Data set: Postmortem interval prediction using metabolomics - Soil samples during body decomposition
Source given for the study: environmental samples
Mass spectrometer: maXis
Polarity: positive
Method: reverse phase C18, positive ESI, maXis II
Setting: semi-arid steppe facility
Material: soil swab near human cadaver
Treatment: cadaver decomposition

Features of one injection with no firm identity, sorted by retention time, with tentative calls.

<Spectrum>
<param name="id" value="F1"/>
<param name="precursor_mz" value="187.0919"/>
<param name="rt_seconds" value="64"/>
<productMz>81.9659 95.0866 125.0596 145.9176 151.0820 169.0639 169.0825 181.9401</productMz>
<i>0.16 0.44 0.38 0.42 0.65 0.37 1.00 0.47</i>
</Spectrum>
Neutral losses: H2O to 169.0825. Fragments with one fitting formula: 95.0866 C7H11+.

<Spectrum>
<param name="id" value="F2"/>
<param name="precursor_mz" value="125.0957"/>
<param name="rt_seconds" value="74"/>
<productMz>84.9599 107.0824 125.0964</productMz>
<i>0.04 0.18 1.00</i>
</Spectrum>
Likely formula C8H12O ([M+H]+, ion C8H13O+).

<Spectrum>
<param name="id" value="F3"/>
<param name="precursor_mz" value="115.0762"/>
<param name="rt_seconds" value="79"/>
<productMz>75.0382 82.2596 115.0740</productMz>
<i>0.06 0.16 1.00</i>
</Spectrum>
Tentative composition C6H11O2+. May be an in-source fragment.

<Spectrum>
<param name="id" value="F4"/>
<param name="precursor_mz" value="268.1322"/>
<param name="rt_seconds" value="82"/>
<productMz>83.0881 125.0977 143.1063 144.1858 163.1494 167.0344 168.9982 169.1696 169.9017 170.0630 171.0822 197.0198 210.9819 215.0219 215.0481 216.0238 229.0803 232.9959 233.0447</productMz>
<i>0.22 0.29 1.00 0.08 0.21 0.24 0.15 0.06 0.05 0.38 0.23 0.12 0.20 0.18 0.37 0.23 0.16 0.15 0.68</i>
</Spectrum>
Fragments with one fitting formula: 125.0977 C8H13O+.

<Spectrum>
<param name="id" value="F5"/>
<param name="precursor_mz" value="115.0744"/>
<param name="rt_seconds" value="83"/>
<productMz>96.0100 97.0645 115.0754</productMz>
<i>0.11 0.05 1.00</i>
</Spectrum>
Tentative composition C6H11O2+. May be an in-source fragment.

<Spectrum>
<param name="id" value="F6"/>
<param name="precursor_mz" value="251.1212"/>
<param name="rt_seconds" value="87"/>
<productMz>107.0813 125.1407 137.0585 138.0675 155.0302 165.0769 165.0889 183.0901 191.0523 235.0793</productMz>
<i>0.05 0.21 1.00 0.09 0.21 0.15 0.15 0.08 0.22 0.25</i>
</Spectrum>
Tentative formulas, best first: C9H19N2O6+ 0.13.

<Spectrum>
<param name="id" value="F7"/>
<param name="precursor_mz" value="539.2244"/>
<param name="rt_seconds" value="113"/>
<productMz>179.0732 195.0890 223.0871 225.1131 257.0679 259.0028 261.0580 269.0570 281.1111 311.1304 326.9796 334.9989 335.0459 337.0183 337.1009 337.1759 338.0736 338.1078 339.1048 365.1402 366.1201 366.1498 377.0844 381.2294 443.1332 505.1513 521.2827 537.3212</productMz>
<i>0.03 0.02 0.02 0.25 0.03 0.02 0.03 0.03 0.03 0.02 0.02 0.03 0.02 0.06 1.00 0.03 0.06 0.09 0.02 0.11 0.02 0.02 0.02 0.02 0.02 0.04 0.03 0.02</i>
<ann>"" "" "" "C12H17O4+" "" "" "" "" "" "" "" "" "" "" "C18H18NaO5+" "" "" "" "" "C22H21O5+" "" "" "" "" "" "" "" ""</ann>
</Spectrum>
Tentative composition C28H36NaO9+. (p = 0.78)

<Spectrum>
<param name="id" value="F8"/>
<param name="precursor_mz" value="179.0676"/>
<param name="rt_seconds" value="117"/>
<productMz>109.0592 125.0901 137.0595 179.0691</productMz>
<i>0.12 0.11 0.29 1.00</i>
<ann>"" "" "C8H9O2+ loss of H3NaO" "precursor"</ann>
</Spectrum>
Likely formula C8H12O3 ([M+Na]+, ion C8H12NaO3+). Another ion of the same compound would help confirm this. (p = 0.80)

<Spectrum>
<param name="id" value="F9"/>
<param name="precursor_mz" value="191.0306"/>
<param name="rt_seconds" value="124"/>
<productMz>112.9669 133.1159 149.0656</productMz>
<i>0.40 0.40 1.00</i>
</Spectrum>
Tentative composition C8H8NaO4+. Another ion of the same compound would help confirm this.

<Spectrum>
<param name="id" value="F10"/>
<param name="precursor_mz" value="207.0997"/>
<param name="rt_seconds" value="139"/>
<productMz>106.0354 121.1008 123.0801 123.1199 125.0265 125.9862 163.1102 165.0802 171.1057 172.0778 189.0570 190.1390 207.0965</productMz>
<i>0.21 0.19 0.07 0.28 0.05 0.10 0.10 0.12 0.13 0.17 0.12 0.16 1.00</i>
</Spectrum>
Neutral losses: CO2 to 163.1102, C3H2O3 to 121.1008.

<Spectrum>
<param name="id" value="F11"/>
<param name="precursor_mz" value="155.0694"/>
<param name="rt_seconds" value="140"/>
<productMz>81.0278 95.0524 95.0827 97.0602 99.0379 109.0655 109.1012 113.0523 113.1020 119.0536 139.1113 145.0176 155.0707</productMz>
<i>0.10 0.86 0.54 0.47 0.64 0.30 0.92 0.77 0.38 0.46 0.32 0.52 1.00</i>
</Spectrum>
Tentative composition C8H11O3+. May be an in-source fragment. Much of the strong signal is not assigned to this ion.

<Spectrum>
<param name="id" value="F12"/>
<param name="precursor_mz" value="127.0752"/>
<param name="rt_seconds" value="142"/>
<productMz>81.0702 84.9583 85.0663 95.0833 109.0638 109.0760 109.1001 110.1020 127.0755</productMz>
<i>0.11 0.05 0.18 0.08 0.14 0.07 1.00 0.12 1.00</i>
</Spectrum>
Neutral losses: H2O to 109.0638, CH2O2 to 81.0702.

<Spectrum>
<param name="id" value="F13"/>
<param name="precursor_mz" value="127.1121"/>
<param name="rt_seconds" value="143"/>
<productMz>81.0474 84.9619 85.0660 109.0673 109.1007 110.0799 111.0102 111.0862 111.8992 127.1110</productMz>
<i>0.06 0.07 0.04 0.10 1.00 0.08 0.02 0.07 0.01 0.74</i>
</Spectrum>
Neutral losses: H2O to 109.1007. Tentative formulas, best first: C8H15O+ 0.85. If right, neutral C8H14O, [M+H]+.

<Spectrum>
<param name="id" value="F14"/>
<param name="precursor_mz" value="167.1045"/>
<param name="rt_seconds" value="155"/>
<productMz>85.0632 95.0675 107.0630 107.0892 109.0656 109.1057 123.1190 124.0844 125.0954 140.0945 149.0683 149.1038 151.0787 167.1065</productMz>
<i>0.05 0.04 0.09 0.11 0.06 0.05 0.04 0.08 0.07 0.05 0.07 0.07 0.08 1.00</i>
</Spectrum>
Tentative composition C10H15O2+. This scan alone may not settle the call.

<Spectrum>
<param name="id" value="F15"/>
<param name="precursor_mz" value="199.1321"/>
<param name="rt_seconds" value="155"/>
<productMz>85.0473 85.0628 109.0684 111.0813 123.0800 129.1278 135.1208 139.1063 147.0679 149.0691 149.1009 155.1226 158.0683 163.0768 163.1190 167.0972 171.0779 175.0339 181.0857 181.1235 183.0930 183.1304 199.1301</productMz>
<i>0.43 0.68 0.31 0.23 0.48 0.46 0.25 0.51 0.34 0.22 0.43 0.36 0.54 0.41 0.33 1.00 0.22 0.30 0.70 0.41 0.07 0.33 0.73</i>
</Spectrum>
Tentative composition C11H19O3+. The call may need more than this one scan. Much of the strong signal is not assigned to this ion.
